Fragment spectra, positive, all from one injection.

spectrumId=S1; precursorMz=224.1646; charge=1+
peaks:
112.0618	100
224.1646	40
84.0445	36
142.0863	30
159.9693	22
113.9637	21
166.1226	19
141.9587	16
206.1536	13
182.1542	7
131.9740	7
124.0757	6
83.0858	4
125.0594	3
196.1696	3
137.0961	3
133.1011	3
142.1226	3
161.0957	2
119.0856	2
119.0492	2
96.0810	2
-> Composition C13H22NO2+; not identified further. Another ion of the same compound would help confirm this. Observed at 187 s.

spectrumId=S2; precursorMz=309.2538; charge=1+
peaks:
138.1277	100 = C9H16N+
154.1227	85 = C9H16NO+
83.0494	20 = C5H7O+
309.2533	13 = precursor
252.1951	9 = C15H26NO2+ (loss of C3H7N)
155.1304	7
123.0806	6
98.0600	6 = C5H8NO+
140.1067	6 = C8H14NO+
82.0653	5 = C5H8N+
97.0646	5 = C6H9O+
251.1259	4
121.1015	4
93.0700	3
123.1173	3
131.0857	2
81.0700	2
95.0862	2
-> Ion C18H33N2O2+, likely [M+H]+ of C18H32N2O2; structure open. Observed at 187 s.

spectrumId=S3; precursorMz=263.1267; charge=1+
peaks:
157.0836	100 = C6H14NaO3+
263.1260	81 = precursor
107.0492	21 = C7H7O+
245.0958	15
105.0337	9 = C7H5O+
217.1015	8
245.1171	5
227.0860	3
227.1073	3
125.0599	3
202.0777	2
97.0648	2
115.0540	2
105.0702	2
-> Best ion formula, uncertain: C13H20NaO4+. Observed at 188 s.

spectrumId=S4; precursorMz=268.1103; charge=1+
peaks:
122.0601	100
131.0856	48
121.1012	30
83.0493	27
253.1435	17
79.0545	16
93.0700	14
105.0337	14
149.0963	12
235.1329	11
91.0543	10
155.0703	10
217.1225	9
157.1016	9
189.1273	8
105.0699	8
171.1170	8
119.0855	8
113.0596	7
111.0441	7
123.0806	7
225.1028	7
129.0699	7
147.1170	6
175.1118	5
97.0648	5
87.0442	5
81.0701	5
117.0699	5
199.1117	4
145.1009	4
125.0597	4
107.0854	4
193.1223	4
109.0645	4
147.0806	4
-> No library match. Ranked ion formulas (unconfirmed): C14H19ClNO2+, score 0.16. Low-mass fragments fit 171.1170 C13H15+, 157.1016 C12H13+, 149.0963 C10H13O+, 147.1170 C11H15+, 131.0856 C10H11+, 129.0699 C10H9+, 122.0601 C7H8NO+, 121.1012 C9H13+, 119.0855 C9H11+, 113.0596 C6H9O2+, 111.0441 C6H7O2+, 105.0699 C8H9+, 97.0648 C6H9O+, 93.0700 C7H9+, 91.0543 C7H7+, 87.0442 C4H7O2+, 83.0493 C5H7O+, 79.0545 C6H7+. Observed at 188 s.

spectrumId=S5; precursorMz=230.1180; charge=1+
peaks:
148.0393	100 = C8H6NO2+ (loss of C6H10)
212.1646	63
213.0911	41 = C14H13O2+ (loss of NH3)
83.0857	26 = C6H11+
230.1177	14 = precursor
184.1699	13
130.0287	11
121.1012	7 = C9H13+
195.1374	4
107.0854	3
195.0804	3
114.0912	2
185.0961	2
155.0703	2
-> Best ion formula, uncertain: C14H16NO2+. Another ion of the same compound would help confirm this. Observed at 191 s.

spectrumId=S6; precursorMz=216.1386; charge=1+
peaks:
216.1386	100 = precursor
134.0601	57 = C8H8NO+ (loss of C6H10)
198.1852	17
83.0857	3 = C6H11+
114.0914	3 = C6H12NO+
106.0652	2 = C7H8N+
151.9374	2
128.1070	2
135.1167	2
142.1227	1
-> Ion C14H18NO+, likely [M+H]+ of C14H17NO; structure open. Observed at 197 s.
Ranked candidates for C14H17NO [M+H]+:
  3-cyclohexyl-1H-indol-5-ol, Oc1ccc2[nH]cc(C3CCCCC3)c2c1: 8%
  6-cyclohexyl-1,3-dihydroindol-2-one, O=C1Cc2ccc(C3CCCCC3)cc2N1: 4%
  none of these: 88%

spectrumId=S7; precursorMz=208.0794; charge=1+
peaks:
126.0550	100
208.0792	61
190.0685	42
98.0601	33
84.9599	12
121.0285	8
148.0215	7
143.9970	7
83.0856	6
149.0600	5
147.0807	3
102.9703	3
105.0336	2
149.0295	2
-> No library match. No confident formula. Neutral losses: H2O to 190.0685. Low-mass fragments fit 98.0601 C5H8NO+, 83.0856 C6H11+. Observed at 197 s.

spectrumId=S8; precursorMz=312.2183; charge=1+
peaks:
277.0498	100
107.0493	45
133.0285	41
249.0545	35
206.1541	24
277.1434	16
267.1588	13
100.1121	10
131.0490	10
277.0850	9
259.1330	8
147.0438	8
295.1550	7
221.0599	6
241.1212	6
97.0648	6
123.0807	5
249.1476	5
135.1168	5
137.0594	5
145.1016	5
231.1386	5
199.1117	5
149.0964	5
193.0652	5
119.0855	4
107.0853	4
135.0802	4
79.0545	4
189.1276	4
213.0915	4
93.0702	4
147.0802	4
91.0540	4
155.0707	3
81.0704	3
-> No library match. No confident formula. Low-mass fragments fit 135.1168 C10H15+, 107.0493 C7H7O+, 100.1121 C6H14N+, 97.0648 C6H9O+. Observed at 197 s.

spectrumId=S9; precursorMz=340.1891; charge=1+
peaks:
340.1910	100 = precursor
240.1022	56 = C15H14NO2+
322.1804	52 = C21H24NO2+ (loss of H2O)
322.1423	2
169.1343	2
95.0856	2
91.0541	2
123.0803	2
111.0806	2
97.0654	2
258.1131	2
135.0437	1
295.9432	1
249.1117	1
107.0493	1
83.0854	1
157.0684	1
86.0966	1
-> Best ion formula, uncertain: C21H26NO3+. Observed at 198 s.

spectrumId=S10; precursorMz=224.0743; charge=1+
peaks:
224.0741	100 = precursor
119.0492	73 = C8H7O+
137.0598	23 = C8H9O2+ (loss of C3H5NS)
91.0543	17 = C7H7+
164.1070	8 = C10H14NO+ (loss of COS)
113.9638	7 = C3NO2S+
159.9694	5
141.9587	5
100.1122	3
142.1339	3
131.9743	3
-> Best ion formula, uncertain: C11H14NO2S+. Observed at 198 s.

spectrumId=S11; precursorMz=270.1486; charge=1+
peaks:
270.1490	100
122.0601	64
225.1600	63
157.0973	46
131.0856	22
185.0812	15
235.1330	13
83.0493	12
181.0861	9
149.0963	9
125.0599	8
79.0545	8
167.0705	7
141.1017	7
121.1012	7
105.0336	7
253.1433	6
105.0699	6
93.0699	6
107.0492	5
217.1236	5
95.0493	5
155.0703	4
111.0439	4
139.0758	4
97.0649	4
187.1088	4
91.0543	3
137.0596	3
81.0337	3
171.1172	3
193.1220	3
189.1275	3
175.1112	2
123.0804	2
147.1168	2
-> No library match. No confident formula. Low-mass fragments fit 149.0963 C10H13O+, 139.0758 C8H11O2+, 131.0856 C10H11+, 125.0599 C7H9O2+, 122.0601 C7H8NO+, 121.1012 C9H13+, 111.0439 C6H7O2+, 107.0492 C7H7O+, 105.0699 C8H9+, 97.0649 C6H9O+, 95.0493 C6H7O+, 93.0699 C7H9+, 83.0493 C5H7O+, 79.0545 C6H7+. Observed at 199 s.

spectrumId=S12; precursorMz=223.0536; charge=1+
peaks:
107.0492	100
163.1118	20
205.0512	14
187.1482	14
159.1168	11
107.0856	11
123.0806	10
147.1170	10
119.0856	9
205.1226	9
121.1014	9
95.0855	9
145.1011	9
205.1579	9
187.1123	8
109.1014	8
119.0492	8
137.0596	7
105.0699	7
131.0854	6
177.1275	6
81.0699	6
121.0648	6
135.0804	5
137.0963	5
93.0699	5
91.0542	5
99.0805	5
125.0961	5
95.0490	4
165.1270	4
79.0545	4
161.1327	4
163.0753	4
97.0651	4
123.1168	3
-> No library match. Ranked ion formulas (unconfirmed): C10H11N2O2S+, score 0.46. Low-mass fragments fit 135.0804 C9H11O+, 131.0854 C10H11+, 121.0648 C8H9O+, 119.0856 C9H11+, 107.0856 C8H11+, 107.0492 C7H7O+, 105.0699 C8H9+, 95.0855 C7H11+, 93.0699 C7H9+, 91.0542 C7H7+, 81.0699 C6H9+. Observed at 201 s.

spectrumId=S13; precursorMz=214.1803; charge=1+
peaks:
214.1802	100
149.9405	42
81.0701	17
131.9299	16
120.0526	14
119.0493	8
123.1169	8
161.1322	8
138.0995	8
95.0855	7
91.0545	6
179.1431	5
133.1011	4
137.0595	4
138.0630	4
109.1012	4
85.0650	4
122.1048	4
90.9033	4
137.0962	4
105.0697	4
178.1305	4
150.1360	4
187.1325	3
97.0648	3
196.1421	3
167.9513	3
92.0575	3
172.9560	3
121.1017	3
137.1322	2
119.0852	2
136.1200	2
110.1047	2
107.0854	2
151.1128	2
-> Best ion formula, uncertain: C12H24NO2+. Observed at 201 s.

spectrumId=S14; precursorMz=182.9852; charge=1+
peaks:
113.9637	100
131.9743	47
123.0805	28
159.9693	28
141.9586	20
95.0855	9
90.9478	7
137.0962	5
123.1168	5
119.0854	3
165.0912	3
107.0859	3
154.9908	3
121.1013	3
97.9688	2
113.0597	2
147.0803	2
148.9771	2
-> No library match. No confident formula. Observed at 203 s.

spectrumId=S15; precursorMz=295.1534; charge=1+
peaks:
191.1067	100 = C12H15O2+
173.0962	84 = C12H13O+
107.0492	60 = C7H7O+
295.1515	37 = precursor
237.1101	32
147.0804	31 = C10H11O+
133.0647	26 = C9H9O+
123.0804	16
158.0530	15
163.1118	15 = C11H15O+
149.0600	13 = C9H9O2+
157.0496	13 = C7H9O4+
145.0647	13 = C10H9O+
179.0682	12
121.0648	10 = C8H9O+
123.0420	10
195.1000	10
145.1011	7 = C11H13+
107.0856	7 = C8H11+
158.0725	6
97.0650	5 = C6H9O+
137.0962	5 = C9H13O+
161.0964	5 = C11H13O+
131.0492	5 = C9H7O+
179.1057	5 = C11H15O2+
119.0857	5 = C9H11+
204.0945	5
277.0861	5
237.1471	5
95.0854	4 = C7H11+
91.0543	4
117.0699	4
231.0798	4
135.0803	4
235.1303	4
221.0964	4
-> Ion C16H23O5+, likely [M+H]+ of C16H22O5; structure open. Observed at 206 s.

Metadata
Organism: Marinobacter
Mass spectrometer: Q Exactive
Preparation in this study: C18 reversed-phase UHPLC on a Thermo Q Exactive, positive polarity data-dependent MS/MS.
Treatment: iron 3 mM
Project: Bacterial inhibitory zone exp 20190118
Keywords: bacteria
